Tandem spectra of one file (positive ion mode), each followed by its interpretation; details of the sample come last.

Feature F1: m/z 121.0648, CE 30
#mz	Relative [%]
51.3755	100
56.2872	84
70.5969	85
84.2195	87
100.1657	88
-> Ion formula C8H9O+; adduct and structure open. Possibly formed in the source. Some main peaks are unassigned, so the spectrum may be mixed. The spectrum may be mixed. Retention 1.7 min.

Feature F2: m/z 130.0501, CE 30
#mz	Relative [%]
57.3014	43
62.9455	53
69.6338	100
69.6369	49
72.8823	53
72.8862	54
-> Ion formula probably C5H8NO3+. This scan alone may not settle the call. Some main peaks are unassigned, so the spectrum may be mixed. The spectrum may be mixed. Retention 1.7 min.

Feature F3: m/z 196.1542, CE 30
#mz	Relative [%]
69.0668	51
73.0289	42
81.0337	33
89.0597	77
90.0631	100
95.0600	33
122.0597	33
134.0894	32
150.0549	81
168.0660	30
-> Ion formula probably C8H22NO4+. This spectrum alone may not be enough to confirm it. Some main peaks are unassigned, so the spectrum may be mixed. Retention 1.7 min.

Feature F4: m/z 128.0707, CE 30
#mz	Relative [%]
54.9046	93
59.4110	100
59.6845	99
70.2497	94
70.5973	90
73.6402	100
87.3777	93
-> Ion formula probably C6H10NO2+. This scan alone may not settle the call. Some main peaks are unassigned, so the spectrum may be mixed. The spectrum may be mixed. Retention 1.7 min.

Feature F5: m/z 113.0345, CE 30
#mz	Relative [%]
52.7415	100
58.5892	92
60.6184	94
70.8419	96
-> Ion formula probably C4H5N2O2+. This scan alone may not settle the call. Some main peaks are unassigned, so the spectrum may be mixed. The spectrum may be mixed. Retention 1.7 min.

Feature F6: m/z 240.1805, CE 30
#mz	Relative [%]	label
58.0659	32
69.0464	36
84.0811	55
89.0598	88	C4H9O2+
103.0392	18	C4H7O3+
128.1071	17
133.0858	49
140.0344	22
195.1235	100	C8H19O5+ loss of C2H7N
196.0970	27
-> Ion formula C10H26NO5+; adduct and structure open. Class: Organooxygen compounds. This scan alone may not settle the call. Retention 1.7 min.

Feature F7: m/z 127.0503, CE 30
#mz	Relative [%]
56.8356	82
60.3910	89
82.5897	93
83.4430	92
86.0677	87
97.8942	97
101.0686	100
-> Ion formula probably C5H7N2O2+. Some main peaks are unassigned, so the spectrum may be mixed. Retention 1.8 min.

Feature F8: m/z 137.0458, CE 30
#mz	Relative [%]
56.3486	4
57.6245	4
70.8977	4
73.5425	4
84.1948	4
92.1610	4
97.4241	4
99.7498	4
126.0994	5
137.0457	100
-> Ion formula C5H5N4O+; adduct and structure open. This scan alone may not settle the call. Retention 1.7 min.

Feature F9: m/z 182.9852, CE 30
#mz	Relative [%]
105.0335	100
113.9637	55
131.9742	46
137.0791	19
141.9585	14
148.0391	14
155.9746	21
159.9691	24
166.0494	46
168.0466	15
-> Reads as inorganic or metal-containing ion. The spectrum may be mixed. Retention 1.7 min.

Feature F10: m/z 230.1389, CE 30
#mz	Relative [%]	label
60.0814	24	C3H10N+
70.0656	100	C4H8N+
71.0689	33
97.0522	21
115.0631	36
142.0863	59	C7H12NO2+ loss of C4H8O2
143.0898	85
159.0766	22
184.1081	40
184.1329	30	C10H18NO2+ loss of CH2O2
-> Ion formula probably C11H20NO4+. The spectrum may be mixed. Retention 1.7 min.

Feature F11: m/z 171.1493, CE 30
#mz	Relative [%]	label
55.0549	8	C4H7+
69.0704	22	C5H9+
72.0449	81	C3H6NO+ loss of C6H13N
83.0858	24	C6H11+ loss of C3H8N2O
89.0711	100	C3H9N2O+ loss of C6H10
110.0602	8
130.9666	8
148.9772	15
153.0660	21
171.1494	100	C9H19N2O+ (precursor)
-> Likely formula C9H18N2O ([M+H]+, ion C9H19N2O+). Retention 1.7 min.
Candidates for C9H18N2O [M+H]+, with the chance of each: 27% 3-Cyclohexyl-1,1-dimethylurea, CN(C)C(=O)NC1CCCCC1 | 73% not listed

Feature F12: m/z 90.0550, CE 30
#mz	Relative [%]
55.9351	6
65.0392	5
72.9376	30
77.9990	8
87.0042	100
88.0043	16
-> Ion formula C3H8NO2+; adduct and structure open. Some main peaks are unassigned, so the spectrum may be mixed. Retention 1.7 min.

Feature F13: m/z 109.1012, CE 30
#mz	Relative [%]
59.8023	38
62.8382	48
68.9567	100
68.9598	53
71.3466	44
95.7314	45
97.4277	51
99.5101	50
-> Ion formula probably C8H13+. Possibly formed in the source. Some main peaks are unassigned, so the spectrum may be mixed. The spectrum may be mixed. Retention 1.7 min.

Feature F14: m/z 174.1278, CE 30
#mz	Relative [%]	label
72.0813	9	C4H10N+
87.0442	7
118.0653	8	C8H8N+ loss of C4H8
118.0862	5
128.0707	8
129.1024	5
132.0806	18	C9H10N+ loss of C3H6
145.0890	4	C10H11N+•
159.1046	7	C11H13N+•
174.1277	100	C12H16N+ (precursor)
-> Ion formula C12H16N+; adduct and structure open. This scan alone may not settle the call. Retention 1.7 min.
Candidates for C12H15N [M+H]+, with the chance of each: 29% 2,2,4-Trimethyl-1,2-dihydroquinoline, CC1=CC(C)(C)Nc2ccccc21 | 71% not listed

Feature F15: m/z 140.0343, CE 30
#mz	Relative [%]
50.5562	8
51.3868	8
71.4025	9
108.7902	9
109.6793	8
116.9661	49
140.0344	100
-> Ion formula C6H6NO3+; adduct and structure open. Possibly formed in the source. The spectrum may be mixed. Retention 1.7 min.

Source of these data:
Mass spectrometer: Thermo Scientific Q Exactive Plus
